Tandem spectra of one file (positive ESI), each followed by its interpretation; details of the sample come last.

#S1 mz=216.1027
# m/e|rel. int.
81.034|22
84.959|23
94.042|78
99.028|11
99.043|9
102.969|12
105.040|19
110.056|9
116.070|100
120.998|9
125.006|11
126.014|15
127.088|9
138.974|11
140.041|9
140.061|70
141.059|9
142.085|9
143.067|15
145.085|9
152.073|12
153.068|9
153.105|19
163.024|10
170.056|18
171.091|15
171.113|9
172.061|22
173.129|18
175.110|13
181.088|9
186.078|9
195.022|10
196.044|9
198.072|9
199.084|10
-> Ion formula probably C13H14NO2+. Eluted at 1.1 min.
Peaks: 81.034: C5H5O+; 94.042: C6H6O+•; 116.070: C5H10NO2+; 140.061: C11H8+•

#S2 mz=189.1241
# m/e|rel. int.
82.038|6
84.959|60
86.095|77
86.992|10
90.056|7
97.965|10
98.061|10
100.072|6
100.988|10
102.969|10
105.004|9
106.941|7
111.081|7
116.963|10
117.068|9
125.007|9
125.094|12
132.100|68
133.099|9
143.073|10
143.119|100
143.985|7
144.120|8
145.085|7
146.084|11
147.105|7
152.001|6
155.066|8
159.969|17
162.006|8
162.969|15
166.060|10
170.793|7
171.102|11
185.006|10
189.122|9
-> Ion C8H17N2O3+, likely [M+H]+ of C8H16N2O3; structure open. Much of the strong signal is not assigned to this ion. Eluted at 1.1 min.

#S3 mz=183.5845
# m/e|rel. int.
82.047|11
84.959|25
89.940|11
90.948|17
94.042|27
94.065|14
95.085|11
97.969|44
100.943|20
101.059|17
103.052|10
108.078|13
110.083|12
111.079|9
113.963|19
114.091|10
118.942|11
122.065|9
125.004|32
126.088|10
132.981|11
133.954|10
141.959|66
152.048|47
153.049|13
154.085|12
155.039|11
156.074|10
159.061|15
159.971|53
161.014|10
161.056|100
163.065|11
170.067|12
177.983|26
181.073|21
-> No annotation. Eluted at 1.1 min.

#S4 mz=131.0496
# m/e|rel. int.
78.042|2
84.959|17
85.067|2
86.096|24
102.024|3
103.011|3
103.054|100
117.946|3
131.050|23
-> Precursor loses CO to 103.054. Fragments with one fitting formula: 103.054 C8H7+. Eluted at 1.1 min.

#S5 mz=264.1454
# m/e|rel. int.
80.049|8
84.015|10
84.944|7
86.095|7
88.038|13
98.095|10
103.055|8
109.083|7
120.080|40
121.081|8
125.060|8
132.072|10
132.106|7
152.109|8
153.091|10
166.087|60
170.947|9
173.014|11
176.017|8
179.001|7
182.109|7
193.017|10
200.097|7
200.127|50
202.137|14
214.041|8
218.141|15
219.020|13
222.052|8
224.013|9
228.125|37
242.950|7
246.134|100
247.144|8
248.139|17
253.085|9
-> Ion formula C11H22NO6+; adduct and structure open. A better scan would help confirm this. Eluted at 1.1 min.
Peaks: 103.055: C8H7+; 120.080: C8H10N+; 125.060: C7H9O2+; 153.091: C9H13O2+; 166.087: C9H12NO2+; 246.134: C11H20NO5+

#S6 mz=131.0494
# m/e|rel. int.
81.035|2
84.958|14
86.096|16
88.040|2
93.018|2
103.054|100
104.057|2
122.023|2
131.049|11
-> Precursor loses CO to 103.054. Eluted at 1.1 min.

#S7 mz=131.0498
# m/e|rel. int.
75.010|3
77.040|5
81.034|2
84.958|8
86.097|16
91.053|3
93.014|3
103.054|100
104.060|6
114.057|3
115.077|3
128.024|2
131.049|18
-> Precursor loses CO to 103.054. Fragments with one fitting formula: 103.054 C8H7+. Eluted at 1.1 min.

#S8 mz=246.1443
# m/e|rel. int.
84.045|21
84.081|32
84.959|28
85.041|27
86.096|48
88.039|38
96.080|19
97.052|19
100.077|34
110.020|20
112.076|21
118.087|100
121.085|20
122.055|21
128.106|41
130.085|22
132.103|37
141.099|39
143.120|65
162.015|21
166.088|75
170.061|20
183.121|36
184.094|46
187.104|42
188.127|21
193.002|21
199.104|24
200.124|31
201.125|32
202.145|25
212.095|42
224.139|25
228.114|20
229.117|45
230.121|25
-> Precursor loses NH3 to 229.117. Fragments with one fitting formula: 112.076 C6H10NO+, 88.039 C3H6NO2+, 86.096 C5H12N+, 84.081 C5H10N+, 84.045 C4H6NO+. Often a marker: 86.096 (leucine or isoleucine immonium), 84.081 (lysine or pipecolate immonium), 84.045 (glutamate or glutamine fragment); isomers are possible. Eluted at 1.1 min.

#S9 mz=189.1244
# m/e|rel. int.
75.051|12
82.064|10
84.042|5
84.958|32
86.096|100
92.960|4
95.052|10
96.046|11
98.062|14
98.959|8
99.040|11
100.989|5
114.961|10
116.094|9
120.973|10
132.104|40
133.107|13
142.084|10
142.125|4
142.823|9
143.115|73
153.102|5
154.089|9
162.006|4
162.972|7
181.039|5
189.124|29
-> Ion C8H17N2O3+, likely [M+H]+ of C8H16N2O3; structure open. Eluted at 1.1 min.

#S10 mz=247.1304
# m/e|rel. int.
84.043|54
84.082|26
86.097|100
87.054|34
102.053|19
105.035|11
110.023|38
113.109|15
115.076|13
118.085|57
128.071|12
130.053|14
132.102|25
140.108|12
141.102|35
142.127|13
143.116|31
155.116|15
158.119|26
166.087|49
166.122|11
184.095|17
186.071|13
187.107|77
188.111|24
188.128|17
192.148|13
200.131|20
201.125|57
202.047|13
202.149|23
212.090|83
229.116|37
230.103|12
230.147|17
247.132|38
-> Ion formula C10H19N2O5+; adduct and structure open. Eluted at 1.1 min.

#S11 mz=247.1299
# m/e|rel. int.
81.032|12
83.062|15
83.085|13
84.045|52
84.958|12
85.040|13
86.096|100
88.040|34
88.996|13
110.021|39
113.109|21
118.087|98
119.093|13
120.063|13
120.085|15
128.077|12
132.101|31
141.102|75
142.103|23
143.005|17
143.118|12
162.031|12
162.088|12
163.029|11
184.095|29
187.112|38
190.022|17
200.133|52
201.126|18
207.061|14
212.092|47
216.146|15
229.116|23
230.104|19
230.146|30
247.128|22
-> Ion formula C10H19N2O5+; adduct and structure open. Eluted at 1.1 min.

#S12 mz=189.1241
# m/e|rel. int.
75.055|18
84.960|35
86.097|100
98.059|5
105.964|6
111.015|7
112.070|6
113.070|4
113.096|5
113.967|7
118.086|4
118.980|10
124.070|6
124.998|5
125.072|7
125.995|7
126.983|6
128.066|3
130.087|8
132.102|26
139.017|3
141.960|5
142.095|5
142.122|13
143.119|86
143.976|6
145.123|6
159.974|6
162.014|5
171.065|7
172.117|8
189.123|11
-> Ion C8H17N2O3+, likely [M+H]+ of C8H16N2O3; structure open. Eluted at 1.1 min.
Peaks: 75.055: C2H7N2O+; 86.097: C5H12N+; 113.096: C7H13O+; 118.086: C5H12NO2+; 125.072: C6H9N2O+; 130.087: C6H12NO2+; 132.102: C6H14NO2+; 143.119: C7H15N2O+; 189.123: C8H17N2O3+ (precursor)
Chance of each structure for C8H16N2O3 [M+H]+: Gly-Ile, CCC(C)C(NC(=O)CN)C(=O)O (0.23); Gly-Leu, CC(C)CC(NC(=O)CN)C(=O)O (0.13); 3-methyl-2-(methylcarbamoylamino)pentanoic acid, CCC(C)C(NC(=O)NC)C(=O)O (0.03); something else (0.61)

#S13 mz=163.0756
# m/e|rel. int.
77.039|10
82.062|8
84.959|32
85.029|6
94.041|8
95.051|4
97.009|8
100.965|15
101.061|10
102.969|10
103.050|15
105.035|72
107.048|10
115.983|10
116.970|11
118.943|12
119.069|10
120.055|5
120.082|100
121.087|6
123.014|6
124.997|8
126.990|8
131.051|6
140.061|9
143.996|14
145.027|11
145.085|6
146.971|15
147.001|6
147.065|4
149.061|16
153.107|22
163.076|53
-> Fragments with one fitting formula: 85.029 C4H5O2+, 77.039 C6H5+. Eluted at 1.2 min.

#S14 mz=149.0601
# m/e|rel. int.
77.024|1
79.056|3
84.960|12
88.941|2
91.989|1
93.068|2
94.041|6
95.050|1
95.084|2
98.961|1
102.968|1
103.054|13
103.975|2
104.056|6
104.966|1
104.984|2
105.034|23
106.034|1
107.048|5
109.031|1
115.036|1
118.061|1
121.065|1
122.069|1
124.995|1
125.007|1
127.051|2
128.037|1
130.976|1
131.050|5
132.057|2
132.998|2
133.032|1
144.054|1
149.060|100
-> Ion C9H9O2+, likely [M+H]+ of C9H8O2; structure open. Eluted at 1.2 min.
Peaks: 94.041: C6H6O+•; 103.054: C8H7+; 105.034: C7H5O+; 107.048: C7H7O+; 121.065: C8H9O+; 131.050: C9H7O+; 149.060: C9H9O2+ (precursor)
Chance of each structure for C9H8O2 [M+H]+: 3-Isochromanone, O=C1Cc2ccccc2CO1 (0.11); 6,8a-dihydrochromen-4-one, O=C1C=COC2C=CCC=C12 (0.10); something else (0.79)

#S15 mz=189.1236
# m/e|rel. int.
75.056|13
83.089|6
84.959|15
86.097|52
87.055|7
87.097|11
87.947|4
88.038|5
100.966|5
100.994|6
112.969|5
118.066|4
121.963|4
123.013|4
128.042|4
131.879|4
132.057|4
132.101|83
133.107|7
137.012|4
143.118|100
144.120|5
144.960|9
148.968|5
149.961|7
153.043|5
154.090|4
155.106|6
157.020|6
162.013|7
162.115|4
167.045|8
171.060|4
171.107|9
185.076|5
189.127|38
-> Ion C8H17N2O3+, likely [M+H]+ of C8H16N2O3; structure open. A better scan would help confirm this. Eluted at 1.2 min.
Peaks: 75.056: C2H7N2O+; 86.097: C5H12N+; 87.055: C3H7N2O+; 143.118: C7H15N2O+
Chance of each structure for C8H16N2O3 [M+H]+: Gly-Ile, CCC(C)C(NC(=O)CN)C(=O)O (0.20); Gly-Leu, CC(C)CC(NC(=O)CN)C(=O)O (0.19); something else (0.61)

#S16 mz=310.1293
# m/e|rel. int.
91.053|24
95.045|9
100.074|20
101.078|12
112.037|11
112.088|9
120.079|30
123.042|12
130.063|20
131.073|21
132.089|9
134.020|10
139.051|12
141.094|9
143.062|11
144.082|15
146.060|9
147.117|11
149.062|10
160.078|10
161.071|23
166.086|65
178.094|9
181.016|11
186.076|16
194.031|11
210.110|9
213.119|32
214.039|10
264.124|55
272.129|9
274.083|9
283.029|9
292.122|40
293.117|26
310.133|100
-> Precursor loses CH2O2 to 264.124. Fragments with one fitting formula: 147.117 C11H15+, 139.051 C6H7N2O2+. Eluted at 1.2 min.

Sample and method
Species: Homo sapiens
Acquired on: maXis
Study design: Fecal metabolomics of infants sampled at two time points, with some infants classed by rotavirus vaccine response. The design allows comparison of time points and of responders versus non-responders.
Clinical group: rotavirus vaccine responder
Recent antibiotic use: Never
Material: stool
Extract: ethanol extraction
Title: CMI - UVA Fecal Metabolomics 10.11.2018
Tags: CMI, GNPS, Fecal, Metabolomics
